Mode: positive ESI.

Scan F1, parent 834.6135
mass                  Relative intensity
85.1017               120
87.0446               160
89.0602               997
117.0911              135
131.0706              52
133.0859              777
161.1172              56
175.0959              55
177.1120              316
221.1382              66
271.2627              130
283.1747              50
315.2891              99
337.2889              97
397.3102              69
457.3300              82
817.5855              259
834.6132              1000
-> Low-mass fragments fit 161.1172 C8H17O3+, 133.0859 C6H13O3+, 131.0706 C6H11O3+, 117.0911 C6H13O2+, 89.0602 C4H9O2+, 87.0446 C4H7O2+, 85.1017 C6H13+. Elutes at 7.6 min.

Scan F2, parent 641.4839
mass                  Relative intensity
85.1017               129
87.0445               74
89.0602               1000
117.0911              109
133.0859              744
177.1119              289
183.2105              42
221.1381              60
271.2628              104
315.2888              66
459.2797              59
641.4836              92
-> Low-mass fragments fit 133.0859 C6H13O3+, 117.0911 C6H13O2+, 89.0602 C4H9O2+, 87.0445 C4H7O2+, 85.1017 C6H13+. Elutes at 7.6 min.

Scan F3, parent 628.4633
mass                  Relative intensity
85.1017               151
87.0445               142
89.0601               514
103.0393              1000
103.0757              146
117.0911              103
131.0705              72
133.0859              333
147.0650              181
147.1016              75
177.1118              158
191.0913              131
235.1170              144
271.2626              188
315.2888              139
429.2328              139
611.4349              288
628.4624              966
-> Low-mass fragments fit 147.1016 C7H15O3+, 133.0859 C6H13O3+, 131.0705 C6H11O3+, 117.0911 C6H13O2+, 103.0757 C5H11O2+, 103.0393 C4H7O3+, 89.0601 C4H9O2+, 87.0445 C4H7O2+, 85.1017 C6H13+. Elutes at 7.6 min.

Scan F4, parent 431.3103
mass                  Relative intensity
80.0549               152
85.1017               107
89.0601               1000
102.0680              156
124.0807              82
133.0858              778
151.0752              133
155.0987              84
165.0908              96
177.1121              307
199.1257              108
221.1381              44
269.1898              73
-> Low-mass fragments fit 133.0858 C6H13O3+, 89.0601 C4H9O2+, 85.1017 C6H13+. Elutes at 7.6 min.

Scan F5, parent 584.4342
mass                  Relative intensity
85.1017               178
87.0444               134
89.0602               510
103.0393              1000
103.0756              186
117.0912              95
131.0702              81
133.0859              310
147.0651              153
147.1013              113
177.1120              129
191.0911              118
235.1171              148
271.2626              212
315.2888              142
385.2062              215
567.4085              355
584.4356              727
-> Low-mass fragments fit 133.0859 C6H13O3+, 131.0702 C6H11O3+, 117.0912 C6H13O2+, 103.0756 C5H11O2+, 103.0393 C4H7O3+, 89.0602 C4H9O2+, 87.0444 C4H7O2+, 85.1017 C6H13+. Elutes at 7.7 min.

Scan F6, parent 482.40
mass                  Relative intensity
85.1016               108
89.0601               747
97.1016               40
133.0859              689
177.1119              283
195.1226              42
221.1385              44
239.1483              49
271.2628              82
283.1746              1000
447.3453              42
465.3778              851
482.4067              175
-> Low-mass fragments fit 133.0859 C6H13O3+, 89.0601 C4H9O2+, 85.1016 C6H13+. Elutes at 7.7 min.

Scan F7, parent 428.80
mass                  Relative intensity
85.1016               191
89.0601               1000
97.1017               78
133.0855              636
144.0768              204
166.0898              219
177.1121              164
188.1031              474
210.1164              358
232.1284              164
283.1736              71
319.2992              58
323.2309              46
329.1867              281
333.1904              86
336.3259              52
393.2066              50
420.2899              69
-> Low-mass fragments fit 144.0768 C5H10N3O2+, 97.1017 C7H13+, 89.0601 C4H9O2+, 85.1016 C6H13+. Elutes at 7.7 min.

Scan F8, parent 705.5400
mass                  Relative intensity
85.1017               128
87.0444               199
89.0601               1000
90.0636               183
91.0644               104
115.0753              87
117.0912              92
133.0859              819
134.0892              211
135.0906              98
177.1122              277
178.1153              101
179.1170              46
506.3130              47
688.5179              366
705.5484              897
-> Low-mass fragments fit 133.0859 C6H13O3+, 117.0912 C6H13O2+, 115.0753 C6H11O2+, 89.0601 C4H9O2+, 87.0444 C4H7O2+, 85.1017 C6H13+. Elutes at 7.7 min.

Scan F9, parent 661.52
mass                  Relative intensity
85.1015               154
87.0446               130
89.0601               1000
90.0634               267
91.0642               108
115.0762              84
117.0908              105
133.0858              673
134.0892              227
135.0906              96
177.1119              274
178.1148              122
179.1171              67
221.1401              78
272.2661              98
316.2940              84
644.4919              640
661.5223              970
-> Low-mass fragments fit 133.0858 C6H13O3+, 115.0762 C6H11O2+, 89.0601 C4H9O2+, 87.0446 C4H7O2+, 85.1015 C6H13+. Elutes at 7.7 min.

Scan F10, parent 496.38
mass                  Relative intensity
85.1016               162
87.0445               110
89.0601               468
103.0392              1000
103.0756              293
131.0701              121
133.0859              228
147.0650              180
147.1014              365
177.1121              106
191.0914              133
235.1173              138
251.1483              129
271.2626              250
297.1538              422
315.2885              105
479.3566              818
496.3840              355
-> Low-mass fragments fit 133.0859 C6H13O3+, 103.0756 C5H11O2+, 103.0392 C4H7O3+, 89.0601 C4H9O2+, 87.0445 C4H7O2+, 85.1016 C6H13+. Elutes at 7.7 min.

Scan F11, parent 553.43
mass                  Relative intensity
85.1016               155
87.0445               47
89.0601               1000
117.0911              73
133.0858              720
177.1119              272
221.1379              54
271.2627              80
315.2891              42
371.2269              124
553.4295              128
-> Low-mass fragments fit 133.0858 C6H13O3+, 117.0911 C6H13O2+, 89.0601 C4H9O2+, 85.1016 C6H13+. Elutes at 7.7 min.

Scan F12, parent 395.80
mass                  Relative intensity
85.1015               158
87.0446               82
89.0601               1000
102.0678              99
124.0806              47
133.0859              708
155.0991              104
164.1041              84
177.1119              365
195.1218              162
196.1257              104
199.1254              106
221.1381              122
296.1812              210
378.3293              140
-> Low-mass fragments fit 133.0859 C6H13O3+, 89.0601 C4H9O2+, 87.0446 C4H7O2+, 85.1015 C6H13+. Elutes at 7.7 min.

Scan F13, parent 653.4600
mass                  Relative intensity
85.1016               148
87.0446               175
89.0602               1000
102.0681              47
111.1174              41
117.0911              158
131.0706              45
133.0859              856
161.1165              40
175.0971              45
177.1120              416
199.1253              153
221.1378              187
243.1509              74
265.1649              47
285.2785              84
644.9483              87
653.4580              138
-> Low-mass fragments fit 133.0859 C6H13O3+, 117.0911 C6H13O2+, 89.0602 C4H9O2+, 87.0446 C4H7O2+, 85.1016 C6H13+. Elutes at 7.7 min.

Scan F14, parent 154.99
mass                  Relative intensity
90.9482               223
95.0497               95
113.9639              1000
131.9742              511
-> Likely iron adduct ion: FeC4H7N2O+. (p = 0.92). Elutes at 7.7 min.

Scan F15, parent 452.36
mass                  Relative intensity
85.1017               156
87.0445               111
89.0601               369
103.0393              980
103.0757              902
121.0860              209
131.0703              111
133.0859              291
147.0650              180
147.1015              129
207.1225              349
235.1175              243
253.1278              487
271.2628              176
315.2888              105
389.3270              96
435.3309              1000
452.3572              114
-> Low-mass fragments fit 147.1015 C7H15O3+, 133.0859 C6H13O3+, 131.0703 C6H11O3+, 121.0860 C5H13O3+, 103.0757 C5H11O2+, 103.0393 C4H7O3+, 89.0601 C4H9O2+, 87.0445 C4H7O2+, 85.1017 C6H13+. Elutes at 7.7 min.

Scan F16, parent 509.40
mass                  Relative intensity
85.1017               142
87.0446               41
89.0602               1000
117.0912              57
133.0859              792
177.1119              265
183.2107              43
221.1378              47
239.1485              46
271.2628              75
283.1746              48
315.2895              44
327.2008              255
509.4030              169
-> Low-mass fragments fit 133.0859 C6H13O3+, 117.0912 C6H13O2+, 89.0602 C4H9O2+, 85.1017 C6H13+. Elutes at 7.7 min.

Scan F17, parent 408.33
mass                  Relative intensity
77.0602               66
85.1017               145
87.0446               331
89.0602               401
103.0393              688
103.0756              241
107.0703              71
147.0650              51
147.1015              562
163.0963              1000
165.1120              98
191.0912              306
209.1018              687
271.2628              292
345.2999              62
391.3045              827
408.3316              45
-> Low-mass fragments fit 147.1015 C7H15O3+, 107.0703 C4H11O3+, 103.0756 C5H11O2+, 103.0393 C4H7O3+, 89.0602 C4H9O2+, 87.0446 C4H7O2+, 85.1017 C6H13+, 77.0602 C3H9O2+. Elutes at 7.7 min.

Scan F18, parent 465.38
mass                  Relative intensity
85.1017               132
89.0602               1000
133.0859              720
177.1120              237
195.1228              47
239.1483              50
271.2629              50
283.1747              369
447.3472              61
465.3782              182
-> Low-mass fragments fit 133.0859 C6H13O3+, 89.0602 C4H9O2+, 85.1017 C6H13+. Elutes at 7.7 min.

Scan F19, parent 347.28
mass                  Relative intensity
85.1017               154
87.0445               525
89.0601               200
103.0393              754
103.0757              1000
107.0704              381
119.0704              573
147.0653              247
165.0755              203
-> Low-mass fragments fit 119.0704 C5H11O3+, 107.0704 C4H11O3+, 103.0757 C5H11O2+, 103.0393 C4H7O3+, 89.0601 C4H9O2+, 87.0445 C4H7O2+, 85.1017 C6H13+. Elutes at 7.7 min.

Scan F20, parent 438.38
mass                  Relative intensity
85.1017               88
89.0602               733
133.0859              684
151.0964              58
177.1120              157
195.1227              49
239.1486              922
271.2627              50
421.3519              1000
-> Low-mass fragments fit 133.0859 C6H13O3+, 89.0602 C4H9O2+, 85.1017 C6H13+. Elutes at 7.7 min.

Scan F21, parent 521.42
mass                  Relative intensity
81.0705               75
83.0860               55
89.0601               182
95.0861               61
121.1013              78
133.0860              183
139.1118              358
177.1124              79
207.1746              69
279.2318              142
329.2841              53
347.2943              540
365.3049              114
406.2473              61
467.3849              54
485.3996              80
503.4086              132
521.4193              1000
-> Low-mass fragments fit 139.1118 C9H15O+, 133.0860 C6H13O3+, 121.1013 C9H13+, 95.0861 C7H11+, 89.0601 C4H9O2+, 83.0860 C6H11+, 81.0705 C6H9+. Elutes at 7.7 min.

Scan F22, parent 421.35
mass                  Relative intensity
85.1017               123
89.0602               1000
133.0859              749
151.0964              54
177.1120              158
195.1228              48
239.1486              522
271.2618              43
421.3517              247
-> Low-mass fragments fit 133.0859 C6H13O3+, 89.0602 C4H9O2+, 85.1017 C6H13+. Elutes at 7.8 min.

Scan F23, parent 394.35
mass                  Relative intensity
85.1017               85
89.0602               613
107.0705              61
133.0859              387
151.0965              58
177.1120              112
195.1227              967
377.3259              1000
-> Low-mass fragments fit 133.0859 C6H13O3+, 107.0705 C4H11O3+, 89.0602 C4H9O2+, 85.1017 C6H13+. Elutes at 7.8 min.

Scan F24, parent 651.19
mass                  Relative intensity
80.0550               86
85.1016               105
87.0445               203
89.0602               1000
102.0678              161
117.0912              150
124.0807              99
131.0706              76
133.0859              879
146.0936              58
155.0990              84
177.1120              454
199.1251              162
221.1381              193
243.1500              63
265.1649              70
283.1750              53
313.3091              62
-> Low-mass fragments fit 133.0859 C6H13O3+, 131.0706 C6H11O3+, 117.0912 C6H13O2+, 89.0602 C4H9O2+, 87.0445 C4H7O2+, 85.1016 C6H13+. Elutes at 7.8 min.

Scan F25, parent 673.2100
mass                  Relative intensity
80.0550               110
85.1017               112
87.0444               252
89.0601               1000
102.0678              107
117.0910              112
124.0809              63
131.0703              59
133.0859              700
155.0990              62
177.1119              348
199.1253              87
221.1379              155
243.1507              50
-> Low-mass fragments fit 133.0859 C6H13O3+, 131.0703 C6H11O3+, 117.0910 C6H13O2+, 89.0601 C4H9O2+, 87.0444 C4H7O2+, 85.1017 C6H13+. Elutes at 7.8 min.

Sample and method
Source: Homo sapiens
Instrument: Q Exactive
Material: feces
Method: Q Exactive
Dataset: AMG SeedGrant
